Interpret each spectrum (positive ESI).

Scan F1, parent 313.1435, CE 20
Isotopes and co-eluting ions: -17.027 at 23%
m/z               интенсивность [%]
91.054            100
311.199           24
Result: Ion formula probably C19H21O4+. tR 1965 s.
Peak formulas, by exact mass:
  m/z 91.054 C7H7+

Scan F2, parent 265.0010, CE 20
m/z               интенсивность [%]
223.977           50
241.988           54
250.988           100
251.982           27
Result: Reads as inorganic or metal-containing ion. tR 1937 s.

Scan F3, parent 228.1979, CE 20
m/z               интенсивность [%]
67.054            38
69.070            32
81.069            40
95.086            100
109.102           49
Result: Composition C13H26NO2+; not identified further. A better scan would help confirm this. tR 1947 s.
Peak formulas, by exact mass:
  m/z 109.102 C8H13+
  m/z 95.086 C7H11+
  m/z 81.069 C6H9+
  m/z 69.070 C5H9+
  m/z 67.054 C5H7+

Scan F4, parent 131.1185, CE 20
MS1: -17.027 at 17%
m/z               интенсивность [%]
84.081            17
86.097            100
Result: Likely formula C6H14N2O ([M+H]+, ion C6H15N2O+). tR 1985 s.
Peak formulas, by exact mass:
  m/z 86.097 C5H12N+ (loss of CH3NO)
  m/z 84.081 C5H10N+ (loss of CH5NO)

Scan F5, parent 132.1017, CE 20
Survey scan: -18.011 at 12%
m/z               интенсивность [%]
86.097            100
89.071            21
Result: Likely formula C6H13NO2 ([M+H]+, ion C6H14NO2+). Likely class: Carboxylic acids and derivatives. tR 1983 s.
Possible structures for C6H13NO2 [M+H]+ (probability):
  Leucine, CC(C)CC(N)C(=O)O (0.13)
  Isoleucine, CCC(C)C(N)C(=O)O (0.07)
  not listed (0.80)
Peak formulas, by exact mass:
  m/z 86.097 C5H12N+ (loss of CH2O2)

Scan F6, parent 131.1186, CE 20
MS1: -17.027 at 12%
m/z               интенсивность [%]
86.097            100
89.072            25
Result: Likely formula C6H14N2O ([M+H]+, ion C6H15N2O+). A better scan would help confirm this. tR 1975 s.
Possible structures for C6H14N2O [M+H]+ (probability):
  2-(ethylamino)butanamide, CCNC(CC)C(N)=O (0.07)
  2-[ethyl(methyl)amino]propanamide, CCN(C)C(C)C(N)=O (0.06)
  isoleucinamide, CCC(C)C(N)C(N)=O (0.06)
  CC(C)CC(N)C(N)=O (0.04)
  not listed (0.77)
Peak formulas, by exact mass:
  m/z 89.072 C3H9N2O+ (loss of C3H6)
  m/z 86.097 C5H12N+ (loss of CH3NO)

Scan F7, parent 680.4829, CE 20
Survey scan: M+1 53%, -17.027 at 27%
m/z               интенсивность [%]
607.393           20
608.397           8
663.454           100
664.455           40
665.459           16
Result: Ion formula probably C42H67NO4P+. This spectrum alone may not be enough to confirm it. tR 1965 s.
Peak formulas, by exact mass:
  m/z 663.454 C42H64O4P+ (loss of NH3)
  m/z 607.393 C38H56O4P+ (loss of C4H11N)

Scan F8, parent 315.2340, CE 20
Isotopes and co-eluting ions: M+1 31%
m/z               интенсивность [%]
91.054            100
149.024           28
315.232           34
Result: Ion formula probably C21H31O2+. A better scan would help confirm this. tR 1961 s.
Peak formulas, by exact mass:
  m/z 315.232 precursor
  m/z 91.054 C7H7+

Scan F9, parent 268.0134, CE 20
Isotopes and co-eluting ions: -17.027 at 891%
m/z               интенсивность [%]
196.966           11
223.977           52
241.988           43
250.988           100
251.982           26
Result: Reads as inorganic or metal-containing ion. tR 1964 s.

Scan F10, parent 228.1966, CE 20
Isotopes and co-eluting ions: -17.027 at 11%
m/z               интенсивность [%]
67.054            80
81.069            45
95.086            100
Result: Composition C13H26NO2+; not identified further. tR 1968 s.
Possible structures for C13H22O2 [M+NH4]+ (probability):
  1,5-Dimethyl-1-vinylhex-4-enyl propionate, C=CC(C)(CCC=C(C)C)OC(=O)CC (0.18)
  not listed (0.82)
Peak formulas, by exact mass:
  m/z 95.086 C7H11+
  m/z 81.069 C6H9+
  m/z 67.054 C5H7+

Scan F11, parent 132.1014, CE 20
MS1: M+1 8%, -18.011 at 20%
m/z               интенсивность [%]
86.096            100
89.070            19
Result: Likely formula C6H13NO2 ([M+H]+, ion C6H14NO2+). Likely class: Carboxylic acids and derivatives. tR 1962 s.
Possible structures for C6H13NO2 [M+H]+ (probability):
  Leucine, CC(C)CC(N)C(=O)O (0.13)
  Isoleucine, CCC(C)C(N)C(=O)O (0.07)
  not listed (0.80)
Peak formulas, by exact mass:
  m/z 86.096 C5H12N+ (loss of CH2O2)

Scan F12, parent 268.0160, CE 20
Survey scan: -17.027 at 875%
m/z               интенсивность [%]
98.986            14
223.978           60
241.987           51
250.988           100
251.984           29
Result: Reads as inorganic or metal-containing ion. tR 1984 s.

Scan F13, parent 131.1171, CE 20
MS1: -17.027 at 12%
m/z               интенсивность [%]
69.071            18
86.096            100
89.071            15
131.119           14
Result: Likely formula C6H14N2O ([M+H]+, ion C6H15N2O+). tR 1940 s.
Peak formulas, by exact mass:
  m/z 131.119 precursor
  m/z 89.071 C3H9N2O+ (loss of C3H6)
  m/z 86.096 C5H12N+ (loss of CH3NO)
  m/z 69.071 C5H9+ (loss of CH6N2O)

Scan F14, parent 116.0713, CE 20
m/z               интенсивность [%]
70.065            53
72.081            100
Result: Tentatively Proline, O=C(O)C1CCCN1 (C5H9NO2, [M+H]+). A better scan would help confirm this. tR 1949 s.
Possible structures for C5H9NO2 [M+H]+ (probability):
  Proline, O=C(O)C1CCCN1 (0.61)
  Allylglycine, C=CCC(N)C(=O)O (0.04)
  not listed (0.35)
Peak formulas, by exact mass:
  m/z 72.081 C4H10N+ (loss of CO2)
  m/z 70.065 C4H8N+ (loss of CH2O2)

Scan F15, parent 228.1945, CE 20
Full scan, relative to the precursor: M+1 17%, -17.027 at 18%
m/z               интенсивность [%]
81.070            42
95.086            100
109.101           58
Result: Composition C13H26NO2+; not identified further. tR 1935 s.
Peak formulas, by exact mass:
  m/z 109.101 C8H13+
  m/z 95.086 C7H11+
  m/z 81.070 C6H9+

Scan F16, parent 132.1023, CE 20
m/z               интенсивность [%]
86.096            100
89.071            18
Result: Likely formula C6H13NO2 ([M+H]+, ion C6H14NO2+). Likely class: Carboxylic acids and derivatives. tR 1970 s.
Possible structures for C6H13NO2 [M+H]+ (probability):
  Leucine, CC(C)CC(N)C(=O)O (0.13)
  Isoleucine, CCC(C)C(N)C(=O)O (0.07)
  not listed (0.80)
Peak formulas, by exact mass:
  m/z 86.096 C5H12N+ (loss of CH2O2)

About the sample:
Sample origin: Homo sapiens
Instrument: Bruker Impact II QqTOF
Material: serum
Method: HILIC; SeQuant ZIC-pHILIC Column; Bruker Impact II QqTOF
Clinical group: decompensated NAFLD-related cirrhosis
Sample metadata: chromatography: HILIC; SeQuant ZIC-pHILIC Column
Title: Cirrhosis-related metabolomics study
